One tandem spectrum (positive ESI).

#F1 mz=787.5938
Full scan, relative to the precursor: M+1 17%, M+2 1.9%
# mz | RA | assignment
184.0722 | 100 | C5H15NO4P+
185.0756 | 34 | 
186.0764 | 23 | 
Annotation: A weak lead: PE 38:3, C43H80NO8P, [M+NH4]+. Another ion of the same compound would help confirm this. Retention 11.5 min. CE 27.

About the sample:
Species: Helicoverpa armigera
MS platform: Thermo Fusion Tribrid Orbitrap
This injection: method: positive mode; material: whole larvae; time: mid response (12-24 h); treatment: artificial diet (control); medium: artificial diet; chromatography: Reversed phase; ACQUITY UPLC HSS T3 (100 x 2.1mm,1.8um)
Data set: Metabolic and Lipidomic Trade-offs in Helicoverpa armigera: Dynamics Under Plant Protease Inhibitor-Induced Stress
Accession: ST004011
